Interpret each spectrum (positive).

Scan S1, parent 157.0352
[<mz>63.998</mz><i>5</i>|<mz>79.022</mz><i>100</i> [C2H7OS+ (loss of C2H6OS)]]
Result: The ion is C4H13O2S2+. (p = 0.98). Energy setting: 30.

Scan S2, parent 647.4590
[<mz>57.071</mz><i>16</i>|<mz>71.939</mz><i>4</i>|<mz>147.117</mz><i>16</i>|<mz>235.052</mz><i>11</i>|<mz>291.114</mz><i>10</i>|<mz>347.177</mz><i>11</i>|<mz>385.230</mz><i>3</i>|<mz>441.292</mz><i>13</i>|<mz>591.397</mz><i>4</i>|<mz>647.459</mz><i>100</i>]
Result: [M+H]+ of C42H63O3P; best candidate, uncertain: Irgafos 168, CC(C)(C)c1ccc(OP(Oc2ccc(C(C)(C)C)cc2C(C)(C)C)Oc2ccc(C(C)(C)C)cc2C(C)(C)C)c(C(C)(C)C)c1. Energy setting: 30.

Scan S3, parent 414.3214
[<mz>57.071</mz><i>13</i> [C4H9+]|<mz>71.086</mz><i>28</i> [C5H11+]|<mz>85.102</mz><i>13</i> [C6H13+]|<mz>89.060</mz><i>39</i>|<mz>119.086</mz><i>21</i> [C9H11+]|<mz>121.065</mz><i>53</i> [C8H9O+]|<mz>133.086</mz><i>19</i>|<mz>165.091</mz><i>24</i> [C10H13O2+]|<mz>271.154</mz><i>100</i> [C14H23O5+ (loss of C9H21N)]|<mz>397.295</mz><i>34</i>]
Result: C23H44NO5+; most likely C23H40O5 as [M+NH4]+. No structure assigned. (p = 0.96). Energy setting: 30.
Structure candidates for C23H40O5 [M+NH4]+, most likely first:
  CCCCCCC(C)(C)c1ccc(OCCOCCOCCOCCO)cc1, p=0.30
  not listed, p=0.70

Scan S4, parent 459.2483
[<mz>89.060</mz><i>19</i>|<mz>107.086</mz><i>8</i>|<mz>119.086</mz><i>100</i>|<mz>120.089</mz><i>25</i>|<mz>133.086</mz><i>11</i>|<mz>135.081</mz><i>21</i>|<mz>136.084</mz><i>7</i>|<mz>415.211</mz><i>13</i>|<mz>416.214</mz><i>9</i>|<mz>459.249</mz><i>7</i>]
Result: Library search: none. No formula scored well. Fragments with one fitting formula: 135.081 C9H11O+, 133.086 C6H13O3+, 119.086 C9H11+, 107.086 C8H11+, 89.060 C4H9O2+. Energy setting: 30.

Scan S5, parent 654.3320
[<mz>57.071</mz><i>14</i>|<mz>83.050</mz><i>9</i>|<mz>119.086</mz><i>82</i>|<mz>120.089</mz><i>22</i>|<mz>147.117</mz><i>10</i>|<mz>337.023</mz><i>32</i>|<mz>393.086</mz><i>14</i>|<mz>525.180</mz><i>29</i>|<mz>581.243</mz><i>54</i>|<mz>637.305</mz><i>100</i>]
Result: Best ion formula, uncertain: C33H54NO8P2+. Energy setting: 30.

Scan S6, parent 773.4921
[<mz>398.241</mz><i>100</i> [C18H32N5O5+]]
Result: Best ion formula, uncertain: C42H66N6NaO6+. Another ion of the same compound would help confirm this. (p = 0.79). Energy setting: 30.

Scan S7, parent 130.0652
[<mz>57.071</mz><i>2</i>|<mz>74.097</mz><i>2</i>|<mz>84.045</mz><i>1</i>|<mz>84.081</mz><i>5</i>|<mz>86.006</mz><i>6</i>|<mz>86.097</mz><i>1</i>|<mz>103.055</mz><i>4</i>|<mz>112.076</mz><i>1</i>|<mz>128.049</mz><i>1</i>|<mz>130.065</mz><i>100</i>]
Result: Best ion formula, uncertain: C9H8N+. The call may need more than this one scan. Energy setting: 30.

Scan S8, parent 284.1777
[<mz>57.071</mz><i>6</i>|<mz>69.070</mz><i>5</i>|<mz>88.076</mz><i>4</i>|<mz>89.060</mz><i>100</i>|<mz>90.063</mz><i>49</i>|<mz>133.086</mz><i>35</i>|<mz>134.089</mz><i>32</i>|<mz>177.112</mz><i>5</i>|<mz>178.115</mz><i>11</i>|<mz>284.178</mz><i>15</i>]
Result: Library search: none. No formula scored well. Fragments with one fitting formula: 69.070 C5H9+, 57.071 C4H9+. Energy setting: 30.

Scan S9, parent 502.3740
[<mz>67.055</mz><i>29</i> [C5H7+]|<mz>71.086</mz><i>35</i> [C5H11+]|<mz>81.070</mz><i>45</i> [C6H9+]|<mz>89.060</mz><i>55</i>|<mz>95.086</mz><i>48</i> [C7H11+]|<mz>121.065</mz><i>31</i> [C8H9O+]|<mz>133.086</mz><i>32</i>|<mz>264.268</mz><i>100</i>|<mz>359.206</mz><i>57</i>|<mz>485.347</mz><i>77</i>]
Result: Best ion formula, uncertain: C27H52NO7+. (p = 0.80). Energy setting: 30.

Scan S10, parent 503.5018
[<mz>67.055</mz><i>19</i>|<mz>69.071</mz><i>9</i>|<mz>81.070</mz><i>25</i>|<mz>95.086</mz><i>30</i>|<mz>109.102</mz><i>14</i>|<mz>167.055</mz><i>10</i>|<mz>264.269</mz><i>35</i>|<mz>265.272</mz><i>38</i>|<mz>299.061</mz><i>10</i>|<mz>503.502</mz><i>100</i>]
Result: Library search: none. No formula scored well. Fragments with one fitting formula: 109.102 C8H13+, 95.086 C7H11+, 81.070 C6H9+, 69.071 C5H9+, 67.055 C5H7+. Energy setting: 30.

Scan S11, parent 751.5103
[<mz>57.070</mz><i>4</i> [C4H9+]|<mz>292.201</mz><i>5</i>|<mz>293.185</mz><i>5</i>|<mz>302.185</mz><i>10</i>|<mz>376.258</mz><i>100</i>]
Result: Best ion formula, uncertain: C42H67N6O6+. Class: Benzene and substituted derivatives. (p = 0.81). Energy setting: 30.

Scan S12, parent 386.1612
[<mz>91.055</mz><i>100</i> [C7H7+ benzyl/tropylium]|<mz>345.135</mz><i>10</i> [C20H17N4O2+ (loss of C2H3N)]|<mz>386.162</mz><i>43</i> [precursor]]
Result: Likely N#CCCN(Cc1ccccc1)c1ccc(N=Nc2ccc([N+](=O)[O-])cc2)cc1 (C22H19N5O2, [M+H]+). (p = 0.79). Energy setting: 30.
Structure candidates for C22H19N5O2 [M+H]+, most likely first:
  N#CCCN(Cc1ccccc1)c1ccc(N=Nc2ccc([N+](=O)[O-])cc2)cc1, p=0.79
  not listed, p=0.21

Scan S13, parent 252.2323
[<mz>67.055</mz><i>45</i> [C5H7+ (loss of C11H23NO)]|<mz>69.071</mz><i>55</i> [C5H9+ (loss of C11H21NO)]|<mz>81.070</mz><i>79</i> [C6H9+ (loss of C10H21NO)]|<mz>83.086</mz><i>42</i> [C6H11+ (loss of C10H19NO)]|<mz>95.086</mz><i>100</i> [C7H11+ (loss of C9H19NO)]|<mz>109.102</mz><i>48</i> [C8H13+ (loss of C8H17NO)]|<mz>133.101</mz><i>31</i> [C10H13+ (loss of C6H17NO)]|<mz>217.195</mz><i>87</i> [C16H25+ (loss of H2O + NH3)]|<mz>235.206</mz><i>71</i> [C16H27O+ (loss of NH3)]|<mz>252.232</mz><i>72</i> [precursor]]
Result: A weak lead: FA 16:2 amide, C16H29NO, [M+H]+. (p = 0.54). Energy setting: 30.

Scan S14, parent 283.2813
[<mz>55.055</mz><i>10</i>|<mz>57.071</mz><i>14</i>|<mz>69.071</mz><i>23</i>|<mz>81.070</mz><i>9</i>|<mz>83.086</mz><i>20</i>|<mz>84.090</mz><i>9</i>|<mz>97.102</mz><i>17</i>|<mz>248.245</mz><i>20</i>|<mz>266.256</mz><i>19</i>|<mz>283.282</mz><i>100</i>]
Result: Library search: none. No formula scored well. Precursor loses NH3 to 266.256, H2O + NH3 to 248.245. Fragments with one fitting formula: 83.086 C6H11+, 81.070 C6H9+, 69.071 C5H9+. Energy setting: 30.

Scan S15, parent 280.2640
[<mz>67.055</mz><i>41</i> [C5H7+]|<mz>69.071</mz><i>62</i> [C5H9+]|<mz>81.071</mz><i>77</i> [C6H9+ (loss of C12H25NO)]|<mz>83.086</mz><i>51</i> [C6H11+ (loss of C12H23NO)]|<mz>95.086</mz><i>75</i> [C7H11+ (loss of C11H23NO)]|<mz>97.102</mz><i>37</i> [C7H13+ (loss of C11H21NO)]|<mz>109.102</mz><i>54</i> [C8H13+ (loss of C10H21NO)]|<mz>245.226</mz><i>68</i>|<mz>263.237</mz><i>92</i>|<mz>280.263</mz><i>100</i> [precursor]]
Result: The ion is C18H34NO+. (p = 1.00). Energy setting: 30.

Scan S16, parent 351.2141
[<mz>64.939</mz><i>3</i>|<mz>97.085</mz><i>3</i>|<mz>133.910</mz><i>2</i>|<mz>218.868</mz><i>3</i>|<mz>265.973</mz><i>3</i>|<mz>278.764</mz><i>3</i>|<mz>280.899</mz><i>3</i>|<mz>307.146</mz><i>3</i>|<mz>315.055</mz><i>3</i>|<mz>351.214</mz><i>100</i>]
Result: The ion is C18H32NaO5+. Another ion of the same compound would help confirm this. Energy setting: 30.

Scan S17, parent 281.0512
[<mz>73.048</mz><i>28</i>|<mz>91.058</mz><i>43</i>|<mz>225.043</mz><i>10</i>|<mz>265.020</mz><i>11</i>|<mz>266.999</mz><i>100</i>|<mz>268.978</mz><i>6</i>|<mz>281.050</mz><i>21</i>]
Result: Reads as siloxane background ion. (p = 0.95). Energy setting: 30.

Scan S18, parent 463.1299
[<mz>88.076</mz><i>88</i> [C4H10NO+]|<mz>91.058</mz><i>23</i> [C4H11S+]|<mz>167.055</mz><i>32</i> [C6H12FO2S+]|<mz>223.063</mz><i>76</i> [C14H9NO2+•]|<mz>225.043</mz><i>75</i>|<mz>283.030</mz><i>16</i> [C15H9NO3S+•]|<mz>297.082</mz><i>23</i> [C17H15NO2S+•]|<mz>299.061</mz><i>100</i>|<mz>355.071</mz><i>15</i> [C19H10F3N2O2+ (loss of C4H12OS)]|<mz>376.259</mz><i>75</i>]
Result: The ion is C23H22F3N2O3S+. (p = 0.92). Energy setting: 30.

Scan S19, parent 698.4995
[<mz>119.086</mz><i>100</i> [C9H11+]|<mz>681.473</mz><i>14</i>]
Result: C42H68NO7+; most likely C42H64O7 as [M+NH4]+. No structure assigned. (p = 0.71). Energy setting: 30.
Structure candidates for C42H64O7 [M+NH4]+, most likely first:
  CCCCCCCCCCCCCCCCCC(=O)OCC(O)C1OC(c2ccc(C)c(C)c2)OC2COC(c3ccc(C)c(C)c3)OC21, p=0.33
  not listed, p=0.67

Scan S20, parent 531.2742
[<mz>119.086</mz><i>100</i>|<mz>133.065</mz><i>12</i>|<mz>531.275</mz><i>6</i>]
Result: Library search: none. Formula candidates: C33H39O6+ (90% of fragment height). Assuming C33H39O6+: main product ions: 133.065 C9H9O+, 119.086 C9H11+. Energy setting: 30.

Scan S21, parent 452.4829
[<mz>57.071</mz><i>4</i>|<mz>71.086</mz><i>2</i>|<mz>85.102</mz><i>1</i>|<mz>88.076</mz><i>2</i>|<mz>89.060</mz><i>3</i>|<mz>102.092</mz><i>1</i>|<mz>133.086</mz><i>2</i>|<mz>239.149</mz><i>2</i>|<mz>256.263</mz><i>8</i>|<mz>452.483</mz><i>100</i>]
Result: C30H62NO+; most likely C30H61NO as [M+H]+. No structure assigned. Energy setting: 30.

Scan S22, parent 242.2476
[<mz>57.071</mz><i>5</i> [C4H9+ (loss of C11H23NO)]|<mz>69.071</mz><i>1</i> [C5H9+ (loss of C10H23NO)]|<mz>71.086</mz><i>2</i> [C5H11+ (loss of C10H21NO)]|<mz>74.061</mz><i>2</i> [C3H8NO+ (loss of C12H24)]|<mz>85.102</mz><i>1</i> [C6H13+ (loss of C9H19NO)]|<mz>88.076</mz><i>9</i> [C4H10NO+ (loss of C11H22)]|<mz>102.092</mz><i>6</i> [C5H12NO+ (loss of C10H20)]|<mz>116.107</mz><i>1</i> [C6H14NO+ (loss of C9H18)]|<mz>130.123</mz><i>1</i> [C7H16NO+ (loss of C8H16)]|<mz>242.248</mz><i>100</i> [precursor]]
Result: [M+H]+ of C15H31NO; a weak lead is Pentadecanamide, CCCCCCCCCCCCCCC(N)=O or something close to it. (p = 0.53). Energy setting: 30.
Structure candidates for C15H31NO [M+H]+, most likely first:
  Pentadecanamide, CCCCCCCCCCCCCCC(N)=O, p=0.29
  not listed, p=0.71

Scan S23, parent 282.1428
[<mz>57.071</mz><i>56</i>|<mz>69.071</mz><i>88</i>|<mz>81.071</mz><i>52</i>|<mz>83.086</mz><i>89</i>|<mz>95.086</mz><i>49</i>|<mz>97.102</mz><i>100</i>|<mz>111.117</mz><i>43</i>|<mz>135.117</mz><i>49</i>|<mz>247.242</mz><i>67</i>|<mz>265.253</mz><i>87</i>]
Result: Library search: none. No formula scored well. Fragments with one fitting formula: 97.102 C7H13+, 95.086 C7H11+, 83.086 C6H11+, 81.071 C6H9+. Energy setting: 30.

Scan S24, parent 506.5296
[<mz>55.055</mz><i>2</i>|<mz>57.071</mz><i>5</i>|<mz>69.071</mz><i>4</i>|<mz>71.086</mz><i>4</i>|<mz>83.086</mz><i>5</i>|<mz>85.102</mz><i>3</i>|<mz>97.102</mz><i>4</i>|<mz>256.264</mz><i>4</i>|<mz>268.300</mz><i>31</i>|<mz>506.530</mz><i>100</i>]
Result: The ion is C34H68NO+. Energy setting: 30.

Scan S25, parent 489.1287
[<mz>91.058</mz><i>17</i>|<mz>167.055</mz><i>13</i> [C5H11O6+]|<mz>203.118</mz><i>17</i> [C12H15N2O+]|<mz>217.133</mz><i>13</i> [C11H15N5+•]|<mz>219.113</mz><i>42</i>|<mz>245.129</mz><i>45</i>|<mz>260.152</mz><i>87</i> [C13H18N5O+]|<mz>418.995</mz><i>41</i>|<mz>447.119</mz><i>25</i> [C19H20ClN6O5+ (loss of C2H2O)]|<mz>489.129</mz><i>100</i> [precursor]]
Result: Likely C=CCN(CC=C)c1cc(NC(C)=O)c(N=Nc2c(Cl)cc([N+](=O)[O-])cc2[N+](=O)[O-])cc1OC (C21H21ClN6O6, [M+H]+). Class: Benzene and substituted derivatives. (p = 0.71). Energy setting: 30.
Structure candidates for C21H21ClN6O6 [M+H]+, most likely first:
  C=CCN(CC=C)c1cc(NC(C)=O)c(N=Nc2c(Cl)cc([N+](=O)[O-])cc2[N+](=O)[O-])cc1OC, p=0.71
  not listed, p=0.29

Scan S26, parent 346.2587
[<mz>67.055</mz><i>24</i> [C5H7+]|<mz>69.071</mz><i>10</i> [C5H9+]|<mz>95.086</mz><i>13</i> [C7H11+]|<mz>107.086</mz><i>12</i> [C8H11+]|<mz>109.101</mz><i>42</i> [C8H13+]|<mz>173.117</mz><i>100</i> [C9H17O3+ (loss of C9H19NO2)]|<mz>189.112</mz><i>25</i>|<mz>227.804</mz><i>7</i>|<mz>275.200</mz><i>26</i>|<mz>293.211</mz><i>10</i>]
Result: C18H36NO5+; most likely C18H32O5 as [M+NH4]+. No structure assigned. (p = 0.82). Energy setting: 30.

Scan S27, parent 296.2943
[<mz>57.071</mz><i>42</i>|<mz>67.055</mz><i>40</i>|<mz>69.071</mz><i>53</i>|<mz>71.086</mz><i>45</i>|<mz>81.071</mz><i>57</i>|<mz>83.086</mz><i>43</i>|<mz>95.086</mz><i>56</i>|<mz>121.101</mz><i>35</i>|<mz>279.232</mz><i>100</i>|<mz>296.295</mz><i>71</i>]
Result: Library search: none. No formula scored well. Fragments with one fitting formula: 95.086 C7H11+, 83.086 C6H11+, 81.071 C6H9+, 71.086 C5H11+, 69.071 C5H9+, 67.055 C5H7+. Energy setting: 30.

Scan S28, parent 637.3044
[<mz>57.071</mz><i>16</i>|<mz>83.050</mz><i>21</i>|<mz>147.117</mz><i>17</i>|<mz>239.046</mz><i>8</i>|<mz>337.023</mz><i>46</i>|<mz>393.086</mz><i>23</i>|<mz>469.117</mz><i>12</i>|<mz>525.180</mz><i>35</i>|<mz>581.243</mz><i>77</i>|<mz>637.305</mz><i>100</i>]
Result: Best ion formula, uncertain: C33H51O8P2+. Energy setting: 30.

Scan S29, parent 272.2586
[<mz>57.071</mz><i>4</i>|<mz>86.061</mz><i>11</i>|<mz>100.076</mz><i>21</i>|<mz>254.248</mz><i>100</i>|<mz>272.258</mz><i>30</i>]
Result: C16H34NO2+; most likely C16H33NO2 as [M+H]+. No structure assigned. Energy setting: 30.

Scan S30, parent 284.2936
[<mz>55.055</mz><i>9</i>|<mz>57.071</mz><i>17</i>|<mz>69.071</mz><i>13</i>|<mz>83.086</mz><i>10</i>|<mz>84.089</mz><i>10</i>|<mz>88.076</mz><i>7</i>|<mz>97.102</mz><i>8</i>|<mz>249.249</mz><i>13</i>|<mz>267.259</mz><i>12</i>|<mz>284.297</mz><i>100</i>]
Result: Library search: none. No formula scored well. Fragments with one fitting formula: 97.102 C7H13+, 88.076 C4H10NO+, 83.086 C6H11+, 69.071 C5H9+. Energy setting: 30.
